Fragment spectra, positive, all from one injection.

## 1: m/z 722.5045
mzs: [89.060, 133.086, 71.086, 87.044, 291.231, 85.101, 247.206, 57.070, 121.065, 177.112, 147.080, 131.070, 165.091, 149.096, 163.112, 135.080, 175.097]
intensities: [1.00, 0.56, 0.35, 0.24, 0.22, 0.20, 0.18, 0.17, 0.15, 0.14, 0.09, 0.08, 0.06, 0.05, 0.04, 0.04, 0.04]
Tentatively CCCCCCCCCc1ccc(OCCOCCOCCOCCOCCOCCOCCOCCOCCOCCOCCO)cc1 or a related isomer (C37H68O12, [M+NH4]+). Likely class: Phenol ethers. (p = 0.53). Elutes at 6.8 min.
Chance of each structure for C37H68O12 [M+NH4]+: 37% CCCCCCCCCc1ccc(OCCOCCOCCOCCOCCOCCOCCOCCOCCOCCOCCO)cc1 | 11% CCCCCCC(C)(C)c1ccc(OCCOCCOCCOCCOCCOCCOCCOCCOCCOCCOCCO)cc1 | 6% CCC(C)CCC(CC)c1ccc(OCCOCCOCCOCCOCCOCCOCCOCCOCCOCCOCCO)cc1 | 46% other
Fragment ions: 57.070 = C4H9+ | 71.086 = C5H11+ | 85.101 = C6H13+ | 87.044 = C4H7O2+ | 89.060 = C4H9O2+ | 121.065 = C8H9O+ | 131.070 = C6H11O3+ | 147.080 = C10H11O+ | 149.096 = C10H13O+ | 165.091 = C10H13O2+ | 177.112 = C8H17O4+ | 247.206 = C17H27O+ | 291.231 = C19H31O2+

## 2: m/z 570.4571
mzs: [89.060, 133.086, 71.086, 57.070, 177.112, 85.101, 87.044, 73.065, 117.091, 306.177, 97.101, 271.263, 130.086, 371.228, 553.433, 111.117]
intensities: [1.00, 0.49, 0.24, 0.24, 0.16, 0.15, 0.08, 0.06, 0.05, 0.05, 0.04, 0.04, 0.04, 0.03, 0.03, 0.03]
Tentatively CCCCCCCCCCCCCOCCOCCOCCOCCOCCOCCOCCOCCO or a related isomer (C29H60O9, [M+NH4]+). (p = 0.52). Elutes at 7.0 min.
Chance of each structure for C29H60O9 [M+NH4]+: 24% CCCCCCCCCCCCCOCCOCCOCCOCCOCCOCCOCCOCCO | 10% CC(C)CCCCCCCCCCOCCOCCOCCOCCOCCOCCOCCOCCO | 66% other
Fragment ions: 57.070 = C4H9+ | 71.086 = C5H11+ | 73.065 = C4H9O+ | 85.101 = C6H13+ | 87.044 = C4H7O2+ | 89.060 = C4H9O2+ | 97.101 = C7H13+ | 117.091 = C6H13O2+ | 177.112 = C8H17O4+ | 271.263 = C17H35O2+

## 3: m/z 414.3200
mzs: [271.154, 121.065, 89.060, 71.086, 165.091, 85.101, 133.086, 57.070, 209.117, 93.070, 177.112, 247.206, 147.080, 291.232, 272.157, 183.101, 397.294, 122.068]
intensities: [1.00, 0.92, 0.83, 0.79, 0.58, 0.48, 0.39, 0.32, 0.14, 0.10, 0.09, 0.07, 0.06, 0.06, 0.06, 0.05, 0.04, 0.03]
Ion C23H44NO5+, likely [M+NH4]+ of C23H40O5; structure open. (p = 0.97). Elutes at 6.9 min.
Chance of each structure for C23H40O5 [M+NH4]+: 30% CCCCCCC(C)(C)c1ccc(OCCOCCOCCOCCO)cc1 | 70% other
Fragment ions: 57.070 = C4H9+ | 71.086 = C5H11+ | 85.101 = C6H13+ | 93.070 = C7H9+ | 121.065 = C8H9O+ | 147.080 = C10H11O+ | 165.091 = C10H13O2+ | 183.101 = C10H15O3+ | 209.117 = C12H17O3+ | 271.154 = C14H23O5+ | 397.294 = C23H41O5+ (NH3 lost)

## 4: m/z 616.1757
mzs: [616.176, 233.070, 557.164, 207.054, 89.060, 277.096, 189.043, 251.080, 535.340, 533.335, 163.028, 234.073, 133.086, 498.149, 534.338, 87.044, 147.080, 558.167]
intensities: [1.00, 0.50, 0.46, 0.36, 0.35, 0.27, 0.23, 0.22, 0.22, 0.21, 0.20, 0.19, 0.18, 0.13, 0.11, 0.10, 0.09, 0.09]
Small ions: 89.060 C4H9O2+, 87.044 C4H7O2+. Commonly read as 89.060 (polyethylene glycol unit), though other structures fit. Elutes at 6.5 min.

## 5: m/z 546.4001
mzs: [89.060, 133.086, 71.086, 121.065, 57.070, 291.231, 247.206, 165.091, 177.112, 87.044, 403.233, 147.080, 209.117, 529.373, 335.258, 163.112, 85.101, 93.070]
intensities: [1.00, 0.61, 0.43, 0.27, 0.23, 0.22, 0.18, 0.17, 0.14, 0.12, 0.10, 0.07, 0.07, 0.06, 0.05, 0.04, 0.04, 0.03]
Tentatively CCCCCCCCCc1ccc(OCCOCCOCCOCCOCCOCCOCCO)cc1 or a related isomer (C29H52O8, [M+NH4]+). (p = 0.52). Elutes at 6.8 min.
Chance of each structure for C29H52O8 [M+NH4]+: 19% CCCCCCCCCc1ccc(OCCOCCOCCOCCOCCOCCOCCO)cc1 | 18% CCCCCCC(C)(C)c1ccc(OCCOCCOCCOCCOCCOCCOCCO)cc1 | 63% other
Fragment ions: 57.070 = C4H9+ | 71.086 = C5H11+ | 85.101 = C6H13+ | 87.044 = C4H7O2+ | 121.065 = C8H9O+ | 147.080 = C10H11O+ | 163.112 = C11H15O+ | 165.091 = C10H13O2+ | 209.117 = C12H17O3+ | 247.206 = C17H27O+ | 291.231 = C19H31O2+ | 403.233 = C20H35O8+ | 529.373 = C29H53O8+ (NH3 lost)

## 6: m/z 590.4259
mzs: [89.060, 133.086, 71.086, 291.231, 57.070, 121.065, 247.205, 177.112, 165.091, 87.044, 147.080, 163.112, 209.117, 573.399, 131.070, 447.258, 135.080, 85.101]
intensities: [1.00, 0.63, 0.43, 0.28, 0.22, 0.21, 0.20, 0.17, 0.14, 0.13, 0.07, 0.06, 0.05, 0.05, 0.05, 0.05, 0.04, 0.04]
Tentatively CCCCCCCCCc1ccc(OCCOCCOCCOCCOCCOCCOCCOCCO)cc1 or a related isomer (C31H56O9, [M+NH4]+). Likely class: Phenol ethers. (p = 0.52). Elutes at 6.8 min.
Chance of each structure for C31H56O9 [M+NH4]+: 30% CCCCCCCCCc1ccc(OCCOCCOCCOCCOCCOCCOCCOCCO)cc1 | 20% CCCCCCC(C)(C)c1ccc(OCCOCCOCCOCCOCCOCCOCCOCCO)cc1 | 50% other
Fragment ions: 57.070 = C4H9+ | 71.086 = C5H11+ | 87.044 = C4H7O2+ | 121.065 = C8H9O+ | 131.070 = C6H11O3+ | 135.080 = C9H11O+ | 147.080 = C10H11O+ | 163.112 = C11H15O+ | 165.091 = C10H13O2+ | 209.117 = C12H17O3+ | 247.205 = C17H27O+ | 291.231 = C19H31O2+ | 447.258 = C22H39O9+ | 573.399 = C31H57O9+ (NH3 lost)

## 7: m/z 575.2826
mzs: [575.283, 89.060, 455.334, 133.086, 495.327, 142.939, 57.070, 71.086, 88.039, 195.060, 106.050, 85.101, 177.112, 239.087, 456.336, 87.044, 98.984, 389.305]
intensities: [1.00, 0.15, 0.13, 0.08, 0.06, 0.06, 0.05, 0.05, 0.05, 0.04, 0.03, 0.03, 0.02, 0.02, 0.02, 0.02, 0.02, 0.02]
Best ion formula, uncertain: C27H39N6O8+. This spectrum alone may not be enough to confirm it. (p = 0.62). Elutes at 6.4 min.
Chance of each structure for C27H38N6O8 [M+H]+: 34% NC(=O)CCC(NC(=O)C1CCCN1C(=O)C1CCCN1C(=O)C(N)Cc1ccccc1)C(=O)NC(CO)C(=O)O | 66% other
Fragment ions: 57.070 = C4H9+ | 71.086 = C5H11+ | 85.101 = C6H13+ | 87.044 = C4H7O2+ | 88.039 = C3H6NO2+ | 106.050 = C3H8NO3+ | 195.060 = C5H11N2O6+ | 239.087 = C7H15N2O7+ | 575.283 = C27H39N6O8+ precursor

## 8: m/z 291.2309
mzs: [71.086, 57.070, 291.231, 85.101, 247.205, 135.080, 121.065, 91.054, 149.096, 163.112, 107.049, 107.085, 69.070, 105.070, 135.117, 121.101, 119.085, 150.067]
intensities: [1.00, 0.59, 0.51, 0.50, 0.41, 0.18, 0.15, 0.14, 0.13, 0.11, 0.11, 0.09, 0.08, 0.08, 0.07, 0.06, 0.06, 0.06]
Best ion formula, uncertain: C19H31O2+. A better scan would help confirm this. (p = 0.65). Elutes at 6.9 min.
Fragment ions: 57.070 = C4H9+ | 69.070 = C5H9+ | 71.086 = C5H11+ | 85.101 = C6H13+ | 91.054 = C7H7+ | 105.070 = C8H9+ | 107.049 = C7H7O+ | 107.085 = C8H11+ | 119.085 = C9H11+ | 121.065 = C8H9O+ | 121.101 = C9H13+ | 135.080 = C9H11O+ | 135.117 = C10H15+ | 149.096 = C10H13O+ | 163.112 = C11H15O+ | 247.205 = C17H27O+ (C2H4O lost) | 291.231 = C19H31O2+ precursor

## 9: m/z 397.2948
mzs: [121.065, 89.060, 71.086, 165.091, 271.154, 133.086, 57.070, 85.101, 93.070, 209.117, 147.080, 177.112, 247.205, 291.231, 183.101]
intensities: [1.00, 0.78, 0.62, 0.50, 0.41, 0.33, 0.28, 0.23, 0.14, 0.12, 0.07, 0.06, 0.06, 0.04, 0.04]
Tentatively nonoxynol 4, CCCCCCCCCc1ccc(OCCOCCOCCOCCO)cc1 or a related isomer (C23H40O5, [M+H]+). (p = 0.51). Elutes at 6.9 min.
Chance of each structure for C23H40O5 [M+H]+: 8% CCCCCCC(C)(C)c1ccc(OCCOCCOCCOCCO)cc1 | 7% nonoxynol 4, CCCCCCCCCc1ccc(OCCOCCOCCOCCO)cc1 | 85% other
Fragment ions: 57.070 = C4H9+ | 71.086 = C5H11+ | 85.101 = C6H13+ | 93.070 = C7H9+ | 121.065 = C8H9O+ | 147.080 = C10H11O+ | 165.091 = C10H13O2+ | 209.117 = C12H17O3+ | 247.205 = C17H27O+ | 271.154 = C14H23O5+ | 291.231 = C19H31O2+

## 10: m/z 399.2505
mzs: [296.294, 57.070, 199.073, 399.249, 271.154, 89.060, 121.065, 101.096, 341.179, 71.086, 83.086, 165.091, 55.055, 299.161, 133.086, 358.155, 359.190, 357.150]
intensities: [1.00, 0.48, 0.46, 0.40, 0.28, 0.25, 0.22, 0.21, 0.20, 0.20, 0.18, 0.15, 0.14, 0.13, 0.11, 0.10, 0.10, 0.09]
Likely Tri(butoxyethyl)phosphate, CCCCOCCOP(=O)(OCCOCCCC)OCCOCCCC (C18H39O7P, [M+H]+). (p = 0.75). Elutes at 6.6 min.
Chance of each structure for C18H39O7P [M+H]+: 75% Tri(butoxyethyl)phosphate, CCCCOCCOP(=O)(OCCOCCCC)OCCOCCCC | 5% tris[2-(2-methylpropoxy)ethyl] phosphate, CC(C)COCCOP(=O)(OCCOCC(C)C)OCCOCC(C)C | 20% other
Fragment ions: 55.055 = C4H7+ | 57.070 = C4H9+ (*CCCC) | 71.086 = C5H11+ | 83.086 = C6H11+ | 89.060 = C4H9O2+ | 101.096 = C6H13O+ (*CCOCCCC) | 121.065 = C8H9O+ | 165.091 = C10H13O2+ | 199.073 = C6H16O5P+ | 299.161 = C12H28O6P+ (*OP(=O)(OCCOCCCC)OCCOCCCC) | 399.249 = C18H40O7P+ precursor

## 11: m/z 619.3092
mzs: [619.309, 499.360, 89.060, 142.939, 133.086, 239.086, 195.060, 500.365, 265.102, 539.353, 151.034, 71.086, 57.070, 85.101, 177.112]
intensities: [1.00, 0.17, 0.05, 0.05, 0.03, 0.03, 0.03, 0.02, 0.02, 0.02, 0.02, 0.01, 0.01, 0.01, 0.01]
Neutral losses: SO3 to 539.353. Small ions: 89.060 C4H9O2+, 85.101 C6H13+, 71.086 C5H11+, 57.070 C4H9+. Commonly read as 89.060 (polyethylene glycol unit), though other structures fit. Tentative formulas, best first: C27H56O9PS2+ (score 0.09, explains 93%). Elutes at 6.4 min.

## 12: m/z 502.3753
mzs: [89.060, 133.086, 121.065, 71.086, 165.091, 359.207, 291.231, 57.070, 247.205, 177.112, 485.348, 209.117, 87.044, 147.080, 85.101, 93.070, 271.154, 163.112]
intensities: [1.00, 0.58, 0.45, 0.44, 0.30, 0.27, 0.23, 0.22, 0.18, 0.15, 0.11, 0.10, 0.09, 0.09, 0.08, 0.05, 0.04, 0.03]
Tentatively CCCCCCCCCc1ccc(OCCOCCOCCOCCOCCOCCO)cc1 or a related isomer (C27H48O7, [M+NH4]+). (p = 0.51). Elutes at 6.8 min.
Chance of each structure for C27H48O7 [M+NH4]+: 21% CCCCCCC(C)(C)c1ccc(OCCOCCOCCOCCOCCOCCO)cc1 | 14% CCCCCCCCCc1ccc(OCCOCCOCCOCCOCCOCCO)cc1 | 65% other
Fragment ions: 57.070 = C4H9+ | 71.086 = C5H11+ | 85.101 = C6H13+ | 87.044 = C4H7O2+ | 93.070 = C7H9+ | 121.065 = C8H9O+ | 147.080 = C10H11O+ | 165.091 = C10H13O2+ | 209.117 = C12H17O3+ | 247.205 = C17H27O+ | 359.207 = C18H31O7+ | 485.348 = C27H49O7+ (NH3 lost)

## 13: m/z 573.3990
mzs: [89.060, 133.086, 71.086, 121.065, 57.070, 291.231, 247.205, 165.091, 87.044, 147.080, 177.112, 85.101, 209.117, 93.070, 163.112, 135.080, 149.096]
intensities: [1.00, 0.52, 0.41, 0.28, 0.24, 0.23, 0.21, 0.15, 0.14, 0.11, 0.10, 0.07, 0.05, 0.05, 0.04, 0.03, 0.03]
Tentatively CCCCCCCCCc1ccc(OCCOCCOCCOCCOCCOCCOCCOCCO)cc1 or a related isomer (C31H56O9, [M+H]+). (p = 0.53). Elutes at 6.8 min.
Chance of each structure for C31H56O9 [M+H]+: 36% CCCCCCCCCc1ccc(OCCOCCOCCOCCOCCOCCOCCOCCO)cc1 | 4% CCCCCCC(C)(C)c1ccc(OCCOCCOCCOCCOCCOCCOCCOCCO)cc1 | 3% CCCCC(CCCC)c1ccc(OCCOCCOCCOCCOCCOCCOCCOCCO)cc1 | 57% other
Fragment ions: 57.070 = C4H9+ | 71.086 = C5H11+ | 85.101 = C6H13+ | 87.044 = C4H7O2+ | 93.070 = C7H9+ | 121.065 = C8H9O+ | 147.080 = C10H11O+ | 165.091 = C10H13O2+ | 209.117 = C12H17O3+ | 247.205 = C17H27O+ | 291.231 = C19H31O2+

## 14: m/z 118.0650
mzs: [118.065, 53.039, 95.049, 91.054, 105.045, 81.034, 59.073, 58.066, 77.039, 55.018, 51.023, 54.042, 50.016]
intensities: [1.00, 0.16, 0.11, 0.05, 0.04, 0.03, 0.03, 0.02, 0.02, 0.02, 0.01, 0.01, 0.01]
Best ion formula, uncertain: C8H8N+. Elutes at 7.0 min.

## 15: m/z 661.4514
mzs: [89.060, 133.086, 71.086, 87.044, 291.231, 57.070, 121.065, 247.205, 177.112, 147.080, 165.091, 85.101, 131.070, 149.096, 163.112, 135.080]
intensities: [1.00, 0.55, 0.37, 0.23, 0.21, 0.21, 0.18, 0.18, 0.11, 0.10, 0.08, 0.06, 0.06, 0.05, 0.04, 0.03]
Tentatively CCCCCCCCCc1ccc(OCCOCCOCCOCCOCCOCCOCCOCCOCCOCCO)cc1 or a related isomer (C35H64O11, [M+H]+). (p = 0.52). Elutes at 6.8 min.
Chance of each structure for C35H64O11 [M+H]+: 41% CCCCCCCCCc1ccc(OCCOCCOCCOCCOCCOCCOCCOCCOCCOCCO)cc1 | 4% CCCCCCCCCc1ccccc1OCCOCCOCCOCCOCCOCCOCCOCCOCCOCCO | 55% other
Fragment ions: 57.070 = C4H9+ | 71.086 = C5H11+ | 85.101 = C6H13+ | 87.044 = C4H7O2+ | 89.060 = C4H9O2+ | 121.065 = C8H9O+ | 131.070 = C6H11O3+ | 147.080 = C10H11O+ | 149.096 = C10H13O+ | 165.091 = C10H13O2+ | 177.112 = C8H17O4+ | 247.205 = C17H27O+ | 291.231 = C19H31O2+

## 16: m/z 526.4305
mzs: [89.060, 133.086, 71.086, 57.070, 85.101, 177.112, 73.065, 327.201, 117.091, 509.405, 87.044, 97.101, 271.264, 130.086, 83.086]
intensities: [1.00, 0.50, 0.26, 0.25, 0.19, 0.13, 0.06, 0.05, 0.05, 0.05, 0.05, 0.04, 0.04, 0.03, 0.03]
Tentatively CCCCCCCCCCCCCOCCOCCOCCOCCOCCOCCOCCO or a related isomer (C27H56O8, [M+NH4]+). (p = 0.69). Elutes at 7.0 min.
Chance of each structure for C27H56O8 [M+NH4]+: 69% CCCCCCCCCCCCCOCCOCCOCCOCCOCCOCCOCCO | 4% CC(C)CCCCCCCCCCOCCOCCOCCOCCOCCOCCOCCO | 27% other
Fragment ions: 57.070 = C4H9+ | 71.086 = C5H11+ | 73.065 = C4H9O+ | 85.101 = C6H13+ | 87.044 = C4H7O2+ | 117.091 = C6H13O2+ | 327.201 = C14H31O8+ | 509.405 = C27H57O8+ (NH3 lost)

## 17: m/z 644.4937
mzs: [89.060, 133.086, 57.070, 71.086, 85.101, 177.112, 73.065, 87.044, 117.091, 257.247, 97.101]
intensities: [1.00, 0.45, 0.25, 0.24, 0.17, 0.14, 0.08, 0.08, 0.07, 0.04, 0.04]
Tentatively CCCCCCCCCCCCOCCOCCOCCOCCOCCOCCOCCOCCOCCOCCO or a related isomer (C32H66O11, [M+NH4]+). Likely class: Organooxygen compounds. (p = 0.54). Elutes at 6.6 min.
Chance of each structure for C32H66O11 [M+NH4]+: 54% CCCCCCCCCCCCOCCOCCOCCOCCOCCOCCOCCOCCOCCOCCO | 46% other
Fragment ions: 57.070 = C4H9+ | 71.086 = C5H11+ | 73.065 = C4H9O+ | 85.101 = C6H13+ | 87.044 = C4H7O2+ | 89.060 = C4H9O2+ | 117.091 = C6H13O2+ | 177.112 = C8H17O4+ | 257.247 = C16H33O2+

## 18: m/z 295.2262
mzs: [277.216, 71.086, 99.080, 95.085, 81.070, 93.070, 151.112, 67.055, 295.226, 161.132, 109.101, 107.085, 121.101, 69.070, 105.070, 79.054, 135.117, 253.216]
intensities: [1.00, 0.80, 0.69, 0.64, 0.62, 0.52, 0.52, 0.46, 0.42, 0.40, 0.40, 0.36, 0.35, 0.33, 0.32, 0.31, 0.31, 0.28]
Ion C18H31O3+, likely [M+H]+ of C18H30O3; structure open. (p = 0.97). Elutes at 6.6 min.
Fragment ions: 67.055 = C5H7+ | 69.070 = C5H9+ | 71.086 = C5H11+ | 79.054 = C6H7+ | 81.070 = C6H9+ | 93.070 = C7H9+ | 95.085 = C7H11+ | 99.080 = C6H11O+ | 105.070 = C8H9+ | 107.085 = C8H11+ | 109.101 = C8H13+ | 121.101 = C9H13+ | 135.117 = C10H15+ | 151.112 = C10H15O+ | 161.132 = C12H17+ | 253.216 = C16H29O2+ (C2H2O lost) | 277.216 = C18H29O2+ (H2O lost) | 295.226 = C18H31O3+ precursor

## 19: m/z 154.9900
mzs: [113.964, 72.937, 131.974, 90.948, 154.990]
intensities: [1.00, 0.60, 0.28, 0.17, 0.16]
Reads as inorganic or metal-containing ion. (p = 0.80). Elutes at 6.7 min.

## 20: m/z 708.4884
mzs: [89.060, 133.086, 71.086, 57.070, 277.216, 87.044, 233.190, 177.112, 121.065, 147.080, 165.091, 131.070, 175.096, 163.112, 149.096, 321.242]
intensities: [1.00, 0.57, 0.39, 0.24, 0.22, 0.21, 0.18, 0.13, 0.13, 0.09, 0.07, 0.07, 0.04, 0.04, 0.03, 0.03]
Likely Octoxynol-11, CC(C)(C)CC(C)(C)c1ccc(OCCOCCOCCOCCOCCOCCOCCOCCOCCOCCOCCO)cc1 (C36H66O12, [M+NH4]+). (p = 0.74). Elutes at 6.5 min.
Chance of each structure for C36H66O12 [M+NH4]+: 74% Octoxynol-11, CC(C)(C)CC(C)(C)c1ccc(OCCOCCOCCOCCOCCOCCOCCOCCOCCOCCOCCO)cc1 | 3% CCCCCCCCc1ccc(OCCOCCOCCOCCOCCOCCOCCOCCOCCOCCOCCO)cc1 | 23% other
Fragment ions: 57.070 = C4H9+ (*C(C)(C)C) | 71.086 = C5H11+ (*CC(C)(C)C) | 87.044 = C4H7O2+ | 89.060 = C4H9O2+ (*CCOCCO) | 121.065 = C8H9O+ | 131.070 = C6H11O3+ | 147.080 = C10H11O+ | 165.091 = C10H13O2+ | 175.096 = C8H15O4+ | 177.112 = C8H17O4+ (*CCOCCOCCOCCO) | 233.190 = C16H25O+ (*CCOc1ccc(C(C)(C)CC(C)(C)C)cc1) | 277.216 = C18H29O2+ (*CCOCCOc1ccc(C(C)(C)CC(C)(C)C)cc1)

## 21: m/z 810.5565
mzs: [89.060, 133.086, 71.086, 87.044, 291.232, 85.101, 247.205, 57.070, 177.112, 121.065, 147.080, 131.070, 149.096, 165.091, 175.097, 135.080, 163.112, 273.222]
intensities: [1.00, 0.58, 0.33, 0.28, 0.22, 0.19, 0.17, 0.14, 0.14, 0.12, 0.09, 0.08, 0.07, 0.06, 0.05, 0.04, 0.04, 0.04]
Tentatively CCCCCCCCCc1ccc(OCCOCCOCCOCCOCCOCCOCCOCCOCCOCCOCCOCCOCCO)cc1 or a related isomer (C41H76O14, [M+NH4]+). (p = 0.52). Elutes at 6.8 min.
Chance of each structure for C41H76O14 [M+NH4]+: 23% CCCCCCCCCc1ccc(OCCOCCOCCOCCOCCOCCOCCOCCOCCOCCOCCOCCOCCO)cc1 | 5% CCCCCCC(C)(C)c1ccc(OCCOCCOCCOCCOCCOCCOCCOCCOCCOCCOCCOCCOCCO)cc1 | 5% CCC(C)CCC(CC)c1ccc(OCCOCCOCCOCCOCCOCCOCCOCCOCCOCCOCCOCCOCCO)cc1 | 3% CCCCCC(C)(CC)c1ccc(OCCOCCOCCOCCOCCOCCOCCOCCOCCOCCOCCOCCOCCO)cc1 | 64% other
Fragment ions: 57.070 = C4H9+ | 71.086 = C5H11+ | 85.101 = C6H13+ | 87.044 = C4H7O2+ | 89.060 = C4H9O2+ | 121.065 = C8H9O+ | 131.070 = C6H11O3+ | 147.080 = C10H11O+ | 149.096 = C10H13O+ | 165.091 = C10H13O2+ | 175.097 = C8H15O4+ | 177.112 = C8H17O4+ | 247.205 = C17H27O+ | 291.232 = C19H31O2+

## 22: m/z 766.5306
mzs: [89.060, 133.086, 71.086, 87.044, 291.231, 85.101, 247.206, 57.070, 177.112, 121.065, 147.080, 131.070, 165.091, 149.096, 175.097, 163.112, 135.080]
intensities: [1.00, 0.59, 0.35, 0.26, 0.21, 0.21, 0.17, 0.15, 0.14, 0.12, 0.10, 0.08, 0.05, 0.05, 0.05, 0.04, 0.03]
Tentatively CCCCCCCCCc1ccc(OCCOCCOCCOCCOCCOCCOCCOCCOCCOCCOCCOCCO)cc1 or a related isomer (C39H72O13, [M+NH4]+). (p = 0.52). Elutes at 6.8 min.
Chance of each structure for C39H72O13 [M+NH4]+: 33% CCCCCCCCCc1ccc(OCCOCCOCCOCCOCCOCCOCCOCCOCCOCCOCCOCCO)cc1 | 4% CCCCCCC(C)(C)c1ccc(OCCOCCOCCOCCOCCOCCOCCOCCOCCOCCOCCOCCO)cc1 | 63% other
Fragment ions: 57.070 = C4H9+ | 71.086 = C5H11+ | 85.101 = C6H13+ | 87.044 = C4H7O2+ | 89.060 = C4H9O2+ | 121.065 = C8H9O+ | 131.070 = C6H11O3+ | 147.080 = C10H11O+ | 149.096 = C10H13O+ | 163.112 = C11H15O+ | 165.091 = C10H13O2+ | 175.097 = C8H15O4+ | 177.112 = C8H17O4+ | 247.206 = C17H27O+ | 291.231 = C19H31O2+

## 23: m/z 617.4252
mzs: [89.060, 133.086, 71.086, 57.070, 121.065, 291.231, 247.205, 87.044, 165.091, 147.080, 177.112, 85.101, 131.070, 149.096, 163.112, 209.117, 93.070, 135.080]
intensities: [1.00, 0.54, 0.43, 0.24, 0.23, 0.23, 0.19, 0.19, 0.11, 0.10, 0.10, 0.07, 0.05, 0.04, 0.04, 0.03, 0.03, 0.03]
Likely Nonoxynol-9, CCCCCCCCCc1ccc(OCCOCCOCCOCCOCCOCCOCCOCCOCCO)cc1 (C33H60O10, [M+H]+). Likely class: Phenol ethers. (p = 0.75). Elutes at 6.8 min.
Chance of each structure for C33H60O10 [M+H]+: 75% Nonoxynol-9, CCCCCCCCCc1ccc(OCCOCCOCCOCCOCCOCCOCCOCCOCCO)cc1 | 4% CCC(C)CC(C)(CC)c1ccc(OCCOCCOCCOCCOCCOCCOCCOCCOCCO)cc1 | 21% other
Fragment ions: 57.070 = C4H9+ (*CCCC) | 71.086 = C5H11+ (*CCCCC) | 85.101 = C6H13+ (*CCCCCC) | 87.044 = C4H7O2+ | 89.060 = C4H9O2+ (*CCOCCO) | 121.065 = C8H9O+ | 131.070 = C6H11O3+ | 147.080 = C10H11O+ | 149.096 = C10H13O+ | 165.091 = C10H13O2+ | 177.112 = C8H17O4+ (*CCOCCOCCOCCO) | 247.205 = C17H27O+ (*CCOc1ccc(CCCCCCCCC)cc1) | 291.231 = C19H31O2+ (*CCOCCOc1ccc(CCCCCCCCC)cc1)

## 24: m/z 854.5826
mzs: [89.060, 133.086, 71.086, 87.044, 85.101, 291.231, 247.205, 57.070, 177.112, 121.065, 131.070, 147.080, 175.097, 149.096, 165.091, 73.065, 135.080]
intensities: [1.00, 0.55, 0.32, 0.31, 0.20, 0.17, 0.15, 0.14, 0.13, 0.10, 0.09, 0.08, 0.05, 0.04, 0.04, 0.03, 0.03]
Tentatively CCCCCCCCCc1ccc(OCCOCCOCCOCCOCCOCCOCCOCCOCCOCCOCCOCCOCCOCCO)cc1 or a related isomer (C43H80O15, [M+NH4]+). Likely class: Phenol ethers. (p = 0.52). Elutes at 6.8 min.
Chance of each structure for C43H80O15 [M+NH4]+: 33% CCCCCCCCCc1ccc(OCCOCCOCCOCCOCCOCCOCCOCCOCCOCCOCCOCCOCCOCCO)cc1 | 6% CCC(C)CCC(CC)c1ccc(OCCOCCOCCOCCOCCOCCOCCOCCOCCOCCOCCOCCOCCOCCO)cc1 | 4% CCCCCCC(C)(C)c1ccc(OCCOCCOCCOCCOCCOCCOCCOCCOCCOCCOCCOCCOCCOCCO)cc1 | 57% other
Fragment ions: 57.070 = C4H9+ | 71.086 = C5H11+ | 85.101 = C6H13+ | 87.044 = C4H7O2+ | 89.060 = C4H9O2+ | 121.065 = C8H9O+ | 131.070 = C6H11O3+ | 147.080 = C10H11O+ | 149.096 = C10H13O+ | 175.097 = C8H15O4+ | 177.112 = C8H17O4+ | 247.205 = C17H27O+ | 291.231 = C19H31O2+

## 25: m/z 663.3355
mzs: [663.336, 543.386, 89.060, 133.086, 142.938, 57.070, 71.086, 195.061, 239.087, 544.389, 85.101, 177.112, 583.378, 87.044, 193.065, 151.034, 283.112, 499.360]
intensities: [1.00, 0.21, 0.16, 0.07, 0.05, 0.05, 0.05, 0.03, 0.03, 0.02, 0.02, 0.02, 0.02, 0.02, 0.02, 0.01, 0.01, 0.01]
Small ions: 89.060 C4H9O2+, 87.044 C4H7O2+, 85.101 C6H13+, 71.086 C5H11+, 57.070 C4H9+. Commonly read as 89.060 (polyethylene glycol unit), though other structures fit. Elutes at 6.5 min.

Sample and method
Organism: Mus musculus
Mass spectrometer: Q Exactive
Material: serum
Strain: C57BL/6N
Treatment: control (no sleep deprivation)
Health: healthy
Extract: methanol-water (4:1)
Method: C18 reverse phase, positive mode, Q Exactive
Study: ONR Primary - plasma
Tags: sleep, GNPS, plasma, metabolomics
Accession: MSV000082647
